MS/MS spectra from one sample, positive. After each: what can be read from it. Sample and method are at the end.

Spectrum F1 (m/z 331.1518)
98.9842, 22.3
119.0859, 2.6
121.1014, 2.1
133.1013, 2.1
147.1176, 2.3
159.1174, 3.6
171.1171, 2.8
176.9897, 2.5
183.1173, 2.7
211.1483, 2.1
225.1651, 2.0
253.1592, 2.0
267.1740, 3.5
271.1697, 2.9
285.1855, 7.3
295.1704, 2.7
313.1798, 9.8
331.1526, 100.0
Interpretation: Best ion formula, uncertain: C17H24NaO5+. This spectrum alone may not be enough to confirm it. Confidence 0.66. Retention 9.4 min.
Peaks:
  119.0859 C9H11+
  121.1014 C9H13+
  133.1013 C10H13+
  147.1176 C11H15+
  159.1174 C12H15+
  171.1171 C13H15+
  183.1173 C14H15+
  211.1483 C16H19+
  331.1526 precursor

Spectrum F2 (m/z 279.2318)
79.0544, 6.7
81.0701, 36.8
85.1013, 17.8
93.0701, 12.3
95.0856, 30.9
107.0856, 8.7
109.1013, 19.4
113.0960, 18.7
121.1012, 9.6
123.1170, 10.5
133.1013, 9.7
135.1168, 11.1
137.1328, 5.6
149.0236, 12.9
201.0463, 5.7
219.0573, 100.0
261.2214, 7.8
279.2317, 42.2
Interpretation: Ion formula C18H31O2+; adduct and structure open. Confidence 1.00. Retention 8.9 min.
Peaks:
  79.0544 C6H7+
  81.0701 C6H9+
  85.1013 C6H13+
  93.0701 C7H9+
  95.0856 C7H11+
  107.0856 C8H11+
  109.1013 C8H13+
  113.0960 C7H13O+
  121.1012 C9H13+
  123.1170 C9H15+
  133.1013 C10H13+
  135.1168 C10H15+
  137.1328 C10H17+
  261.2214 C18H29O+ (H2O lost)
  279.2317 precursor

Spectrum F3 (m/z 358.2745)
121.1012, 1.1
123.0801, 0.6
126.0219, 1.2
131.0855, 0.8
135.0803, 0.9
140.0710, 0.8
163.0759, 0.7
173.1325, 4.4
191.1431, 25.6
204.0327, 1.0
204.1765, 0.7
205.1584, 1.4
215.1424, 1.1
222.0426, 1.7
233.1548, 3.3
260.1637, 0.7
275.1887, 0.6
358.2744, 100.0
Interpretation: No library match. Ranked ion formulas (unconfirmed): C23H36NO2+ (75% of fragment height). The first would be C23H35NO2 as [M+H]+. Assuming C23H36NO2+: assigned ions: 233.1548 C15H21O2+, 215.1424 C15H19O+, 205.1584 C14H21O+, 191.1431 C13H19O+, 173.1325 C13H17+, 121.1012 C9H13+. Retention 6.3 min.

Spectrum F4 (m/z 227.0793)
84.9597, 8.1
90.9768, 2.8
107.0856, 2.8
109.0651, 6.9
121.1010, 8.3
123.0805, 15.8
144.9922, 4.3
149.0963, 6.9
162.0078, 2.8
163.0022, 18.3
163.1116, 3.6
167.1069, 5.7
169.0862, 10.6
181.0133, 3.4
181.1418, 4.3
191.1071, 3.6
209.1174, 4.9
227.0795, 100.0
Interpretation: C11H12N2NaO2+; most likely C11H12N2O2 as [M+Na]+. No structure assigned. Confidence 0.83. Retention 5.5 min.
Structure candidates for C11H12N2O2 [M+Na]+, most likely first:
  3-Phenylazoacetylacetone, CC(=O)C(N=Nc1ccccc1)C(C)=O (10%)
  none of these (90%)
Peaks:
  107.0856 C8H11+
  109.0651 C7H9O+
  123.0805 C8H11O+
  169.0862 C10H12NNa+•
  227.0795 precursor

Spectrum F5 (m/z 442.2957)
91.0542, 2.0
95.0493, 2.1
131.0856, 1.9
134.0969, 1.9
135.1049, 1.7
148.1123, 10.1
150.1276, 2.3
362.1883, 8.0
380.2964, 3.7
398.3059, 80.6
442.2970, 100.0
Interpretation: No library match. Ranked ion formulas (unconfirmed): C27H40NO4+ (84% of fragment height). The first would be C27H39NO4 as [M+H]+. Assuming C27H40NO4+: fragment formulas: 398.3059 C26H40NO2+, 380.2964 C26H38NO+, 148.1123 C10H14N+. Mass differences fit CO2 to 398.3059. Retention 6.2 min.

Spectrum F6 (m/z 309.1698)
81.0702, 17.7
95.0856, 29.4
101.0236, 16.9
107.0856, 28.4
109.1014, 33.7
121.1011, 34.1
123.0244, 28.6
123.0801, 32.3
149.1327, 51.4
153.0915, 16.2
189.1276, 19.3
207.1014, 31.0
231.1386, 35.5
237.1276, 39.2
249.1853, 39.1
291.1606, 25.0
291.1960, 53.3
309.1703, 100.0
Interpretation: Ion formula C17H25O5+; adduct and structure open. Another ion of the same compound would help confirm this. Confidence 0.98. Retention 9.9 min.
Peaks:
  81.0702 C6H9+
  95.0856 C7H11+
  101.0236 C4H5O3+
  107.0856 C8H11+
  109.1014 C8H13+
  121.1011 C9H13+
  123.0801 C8H11O+
  149.1327 C11H17+
  153.0915 C9H13O2+
  189.1276 C13H17O+
  207.1014 C12H15O3+
  231.1386 C15H19O2+ (C2H6O3 lost)
  237.1276 C17H17O+ (H8O4 lost)
  291.1606 C17H23O4+ (H2O lost)
  309.1703 precursor

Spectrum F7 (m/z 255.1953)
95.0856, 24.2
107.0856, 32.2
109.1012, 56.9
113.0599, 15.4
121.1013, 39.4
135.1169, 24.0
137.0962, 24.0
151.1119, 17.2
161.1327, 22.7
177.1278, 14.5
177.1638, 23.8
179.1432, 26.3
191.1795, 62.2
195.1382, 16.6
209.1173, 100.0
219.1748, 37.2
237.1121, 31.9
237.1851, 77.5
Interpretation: Ion formula C15H27O3+; adduct and structure open. Confidence 1.00. Retention 9.3 min.
Peaks:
  95.0856 C7H11+
  107.0856 C8H11+
  109.1012 C8H13+
  113.0599 C6H9O2+
  121.1013 C9H13+
  135.1169 C10H15+
  137.0962 C9H13O+
  151.1119 C10H15O+
  161.1327 C12H17+ (C3H10O3 lost)
  177.1278 C12H17O+ (C3H10O2 lost)
  177.1638 C13H21+ (C2H6O3 lost)
  179.1432 C12H19O+ (C3H8O2 lost)
  191.1795 C14H23+ (CH2O2 + H2O lost)
  195.1382 C12H19O2+ (C3H8O lost)
  219.1748 C15H23O+ (2 H2O lost)
  237.1851 C15H25O2+ (H2O lost)

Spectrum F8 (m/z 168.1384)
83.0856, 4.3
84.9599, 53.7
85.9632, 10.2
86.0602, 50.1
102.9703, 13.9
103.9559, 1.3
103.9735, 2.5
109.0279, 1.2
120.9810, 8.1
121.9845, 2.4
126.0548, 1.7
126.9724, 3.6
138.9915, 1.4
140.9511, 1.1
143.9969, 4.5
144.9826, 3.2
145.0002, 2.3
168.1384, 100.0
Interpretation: C10H18NO+; most likely C10H17NO as [M+H]+. No structure assigned. Retention 6.4 min.

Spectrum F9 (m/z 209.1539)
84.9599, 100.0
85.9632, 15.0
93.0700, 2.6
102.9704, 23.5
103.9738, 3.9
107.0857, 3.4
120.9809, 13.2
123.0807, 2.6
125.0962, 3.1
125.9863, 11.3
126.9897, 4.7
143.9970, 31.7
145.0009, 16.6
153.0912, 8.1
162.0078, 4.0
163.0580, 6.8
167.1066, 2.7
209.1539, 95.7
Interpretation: Ion formula C13H21O2+; adduct and structure open. A better scan would help confirm this. Much of the strong signal is not assigned to this ion. Retention 7.2 min.

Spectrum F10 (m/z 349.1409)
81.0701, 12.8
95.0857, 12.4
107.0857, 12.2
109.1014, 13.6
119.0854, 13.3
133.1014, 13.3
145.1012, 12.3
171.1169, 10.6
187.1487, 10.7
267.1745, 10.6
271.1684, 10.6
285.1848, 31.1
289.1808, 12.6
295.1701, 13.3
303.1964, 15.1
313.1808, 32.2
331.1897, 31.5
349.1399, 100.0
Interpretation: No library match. Formula: undetermined. Small ions: 171.1169 C13H15+, 145.1012 C11H13+, 133.1014 C10H13+, 119.0854 C9H11+, 109.1014 C8H13+, 107.0857 C8H11+, 95.0857 C7H11+, 81.0701 C6H9+. Retention 9.3 min.

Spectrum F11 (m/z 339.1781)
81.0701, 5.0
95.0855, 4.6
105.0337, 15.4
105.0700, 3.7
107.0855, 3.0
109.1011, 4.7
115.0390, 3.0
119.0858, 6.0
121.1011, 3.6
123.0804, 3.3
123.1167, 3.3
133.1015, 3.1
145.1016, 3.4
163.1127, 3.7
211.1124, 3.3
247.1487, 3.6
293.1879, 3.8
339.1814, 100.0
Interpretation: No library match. Ranked ion formulas (unconfirmed): C16H28NaO6+ (77% of fragment height). Small ions: 145.1016 C11H13+, 133.1015 C10H13+, 123.1167 C9H15+, 123.0804 C8H11O+, 121.1011 C9H13+, 119.0858 C9H11+, 115.0390 C5H7O3+, 109.1011 C8H13+, 107.0855 C8H11+, 105.0700 C8H9+, 95.0855 C7H11+, 81.0701 C6H9+. Retention 9.5 min.

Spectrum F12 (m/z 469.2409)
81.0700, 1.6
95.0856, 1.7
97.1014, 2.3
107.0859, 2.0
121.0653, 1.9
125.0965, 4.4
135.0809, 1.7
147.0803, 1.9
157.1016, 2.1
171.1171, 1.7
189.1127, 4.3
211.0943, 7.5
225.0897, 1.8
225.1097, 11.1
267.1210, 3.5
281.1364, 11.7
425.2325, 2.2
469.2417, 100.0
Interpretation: Best ion formula, uncertain: C22H38NaO9+. Retention 9.2 min.
Peaks:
  81.0700 C6H9+
  95.0856 C7H11+
  97.1014 C7H13+
  107.0859 C8H11+
  121.0653 C8H9O+
  125.0965 C8H13O+
  135.0809 C9H11O+
  147.0803 C10H11O+
  157.1016 C12H13+
  171.1171 C13H15+
  189.1127 C9H17O4+
  211.0943 C9H16NaO4+
  225.1097 C10H18NaO4+
  267.1210 C12H20NaO5+
  281.1364 C13H22NaO5+
  469.2417 precursor

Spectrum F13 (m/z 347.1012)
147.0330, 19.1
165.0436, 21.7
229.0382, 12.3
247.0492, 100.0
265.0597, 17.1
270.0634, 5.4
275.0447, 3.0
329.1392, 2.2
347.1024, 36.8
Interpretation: Likely calcium adduct ion: CaC13H23O8+. Confidence 0.56. Retention 6.7 min.

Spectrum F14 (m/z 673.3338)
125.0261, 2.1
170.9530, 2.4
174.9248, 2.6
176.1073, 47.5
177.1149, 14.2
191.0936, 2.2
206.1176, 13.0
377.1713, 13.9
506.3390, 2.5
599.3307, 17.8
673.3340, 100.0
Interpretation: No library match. Ranked ion formulas (unconfirmed): C35H49N2O11+ (89% of fragment height). Retention 6.1 min.

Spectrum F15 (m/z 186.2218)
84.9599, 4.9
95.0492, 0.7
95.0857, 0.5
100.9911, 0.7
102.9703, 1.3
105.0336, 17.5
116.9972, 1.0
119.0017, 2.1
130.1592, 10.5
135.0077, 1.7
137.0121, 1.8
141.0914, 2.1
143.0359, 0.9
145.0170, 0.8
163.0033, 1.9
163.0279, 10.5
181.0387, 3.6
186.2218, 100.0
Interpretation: Best ion formula, uncertain: C12H28N+. Retention 5.7 min.

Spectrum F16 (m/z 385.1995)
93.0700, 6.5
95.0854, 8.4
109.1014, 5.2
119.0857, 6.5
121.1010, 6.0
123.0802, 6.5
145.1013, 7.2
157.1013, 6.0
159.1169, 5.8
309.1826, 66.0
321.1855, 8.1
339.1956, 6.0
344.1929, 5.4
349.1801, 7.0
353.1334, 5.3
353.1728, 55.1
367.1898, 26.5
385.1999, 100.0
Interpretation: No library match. Formula: undetermined. Mass differences fit H2O to 367.1898, CH4O to 353.1728. Small ions: 159.1169 C12H15+, 157.1013 C12H13+, 145.1013 C11H13+, 123.0802 C8H11O+, 121.1010 C9H13+, 119.0857 C9H11+, 109.1014 C8H13+, 95.0854 C7H11+, 93.0700 C7H9+. Retention 9.5 min.

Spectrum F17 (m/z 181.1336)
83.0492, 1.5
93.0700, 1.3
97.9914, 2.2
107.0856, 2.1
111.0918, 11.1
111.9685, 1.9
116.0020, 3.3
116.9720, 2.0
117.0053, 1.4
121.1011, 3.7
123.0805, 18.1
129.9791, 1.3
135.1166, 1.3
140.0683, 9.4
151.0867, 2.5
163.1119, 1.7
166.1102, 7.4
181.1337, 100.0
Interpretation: C10H17N2O+; most likely C10H16N2O as [M+H]+. No structure assigned. Confidence 0.83. Retention 5.8 min.
Peaks:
  83.0492 C5H7O+ (C5H10N2 lost)
  93.0700 C7H9+ (C3H8N2O lost)
  107.0856 C8H11+ (C2H6N2O lost)
  111.0918 C6H11N2+ (C4H6O lost)
  121.1011 C9H13+ (CH4N2O lost)
  123.0805 C8H11O+ (C2H6N2 lost)
  151.0867 C8H11N2O+ (C2H6 lost)
  166.1102 C9H14N2O+•
  181.1337 precursor

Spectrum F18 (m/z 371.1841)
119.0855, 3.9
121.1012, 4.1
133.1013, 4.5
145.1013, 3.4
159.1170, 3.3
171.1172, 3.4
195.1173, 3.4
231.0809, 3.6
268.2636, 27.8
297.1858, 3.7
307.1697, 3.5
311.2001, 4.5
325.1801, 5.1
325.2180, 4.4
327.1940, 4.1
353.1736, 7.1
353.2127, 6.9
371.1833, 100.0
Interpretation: Ion formula C20H28NaO5+; adduct and structure open. Another ion of the same compound would help confirm this. Retention 9.6 min.

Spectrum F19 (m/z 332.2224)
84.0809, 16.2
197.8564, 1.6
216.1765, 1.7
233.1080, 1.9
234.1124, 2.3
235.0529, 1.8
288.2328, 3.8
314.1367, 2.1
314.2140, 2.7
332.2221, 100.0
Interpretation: Best ion formula, uncertain: C20H30NO3+. Confidence 0.87. Retention 6.0 min.
Peaks:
  84.0809 C5H10N+
  234.1124 C13H16NO3+ (C7H14 lost)
  288.2328 C19H30NO+ (CO2 lost)
  332.2221 precursor

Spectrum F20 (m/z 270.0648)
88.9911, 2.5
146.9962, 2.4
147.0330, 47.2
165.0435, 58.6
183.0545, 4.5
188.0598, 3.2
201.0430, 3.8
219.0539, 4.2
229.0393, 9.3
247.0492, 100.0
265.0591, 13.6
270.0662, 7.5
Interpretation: Likely calcium adduct ion: CaC10H16NO5+. Confidence 0.81. Retention 6.7 min.

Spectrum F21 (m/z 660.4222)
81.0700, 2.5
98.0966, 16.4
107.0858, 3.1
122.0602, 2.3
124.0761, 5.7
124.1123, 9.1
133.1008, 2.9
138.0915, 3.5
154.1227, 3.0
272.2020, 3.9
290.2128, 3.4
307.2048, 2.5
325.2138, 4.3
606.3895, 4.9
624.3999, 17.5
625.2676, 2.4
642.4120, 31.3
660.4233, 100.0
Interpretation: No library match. Ranked ion formulas (unconfirmed): C36H58N3O8+ (97% of fragment height). The first would be C36H57N3O8 as [M+H]+. Assuming C36H58N3O8+: fragment formulas: 642.4120 C36H56N3O7+, 624.3999 C36H54N3O6+, 606.3895 C36H52N3O5+, 325.2138 C17H29N2O4+, 290.2128 C18H28NO2+, 272.2020 C18H26NO+, 154.1227 C9H16NO+, 138.0915 C8H12NO+, 133.1008 C10H13+, 124.1123 C8H14N+, 124.0761 C7H10NO+, 122.0602 C7H8NO+, 107.0858 C8H11+, 98.0966 C6H12N+, 81.0700 C6H9+. Mass differences fit H2O to 642.4120, 2 H2O to 624.3999, 3 H2O to 606.3895. Retention 7.8 min.

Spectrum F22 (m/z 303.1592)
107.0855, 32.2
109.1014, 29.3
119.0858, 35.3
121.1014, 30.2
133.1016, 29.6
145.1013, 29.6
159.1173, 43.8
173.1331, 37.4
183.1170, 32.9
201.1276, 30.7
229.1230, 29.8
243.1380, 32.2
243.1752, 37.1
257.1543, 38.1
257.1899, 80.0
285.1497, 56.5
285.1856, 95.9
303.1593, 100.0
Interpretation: Ion formula C18H23O4+; adduct and structure open. Confidence 0.98. Retention 9.9 min.
Peaks:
  107.0855 C8H11+
  109.1014 C8H13+
  119.0858 C9H11+
  121.1014 C9H13+
  133.1016 C10H13+
  145.1013 C11H13+
  159.1173 C12H15+
  173.1331 C13H17+
  183.1170 C14H15+
  201.1276 C14H17O+
  229.1230 C15H17O2+ (C3H6O2 lost)
  243.1380 C16H19O2+ (C2H4O2 lost)
  257.1543 C17H21O2+ (CH2O2 lost)
  285.1497 C18H21O3+ (H2O lost)
  303.1593 precursor

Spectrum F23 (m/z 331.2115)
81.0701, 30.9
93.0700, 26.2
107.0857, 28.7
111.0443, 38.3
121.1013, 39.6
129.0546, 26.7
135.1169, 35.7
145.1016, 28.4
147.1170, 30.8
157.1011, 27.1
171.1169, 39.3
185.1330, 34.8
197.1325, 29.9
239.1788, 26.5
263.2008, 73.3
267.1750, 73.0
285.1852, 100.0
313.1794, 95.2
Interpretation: C17H31O6+; most likely C17H30O6 as [M+H]+. No structure assigned. A better scan would help confirm this. Confidence 0.93. Retention 9.7 min.
Peaks:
  81.0701 C6H9+
  93.0700 C7H9+
  107.0857 C8H11+
  111.0443 C6H7O2+
  121.1013 C9H13+
  129.0546 C6H9O3+
  135.1169 C10H15+
  145.1016 C11H13+
  147.1170 C11H15+
  157.1011 C12H13+
  171.1169 C13H15+
  185.1330 C14H17+
  197.1325 C15H17+

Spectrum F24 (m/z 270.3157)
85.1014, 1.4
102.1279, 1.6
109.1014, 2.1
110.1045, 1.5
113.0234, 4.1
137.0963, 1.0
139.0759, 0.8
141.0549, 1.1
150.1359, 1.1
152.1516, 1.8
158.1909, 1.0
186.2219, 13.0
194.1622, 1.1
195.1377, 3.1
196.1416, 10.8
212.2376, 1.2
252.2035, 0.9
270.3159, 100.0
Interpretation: Ion formula C18H40N+; adduct and structure open. A better scan would help confirm this. Retention 9.8 min.

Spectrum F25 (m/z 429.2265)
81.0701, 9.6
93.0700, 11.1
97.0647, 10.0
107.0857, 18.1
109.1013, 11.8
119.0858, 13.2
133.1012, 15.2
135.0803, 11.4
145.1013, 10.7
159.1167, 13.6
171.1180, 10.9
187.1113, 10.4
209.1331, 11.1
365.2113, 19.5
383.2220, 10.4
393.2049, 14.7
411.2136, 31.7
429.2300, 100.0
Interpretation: C25H33O6+; most likely C25H32O6 as [M+H]+. No structure assigned. Confidence 0.85. Retention 9.5 min.
Peaks:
  81.0701 C6H9+
  93.0700 C7H9+
  97.0647 C6H9O+
  107.0857 C8H11+
  109.1013 C8H13+
  119.0858 C9H11+
  133.1012 C10H13+
  135.0803 C9H11O+
  145.1013 C11H13+
  159.1167 C12H15+
  171.1180 C13H15+
  187.1113 C13H15O+
  209.1331 C16H17+
  365.2113 C24H29O3+ (CH2O2 + H2O lost)
  383.2220 C24H31O4+ (CH2O2 lost)
  429.2300 precursor

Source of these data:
Source given for the study: environmental samples
Mass spectrometer: Q Exactive
Sample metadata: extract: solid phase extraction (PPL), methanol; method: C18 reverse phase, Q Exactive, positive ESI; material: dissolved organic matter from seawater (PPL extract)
Study: Lab ETNP 2017 and 2018
Accession: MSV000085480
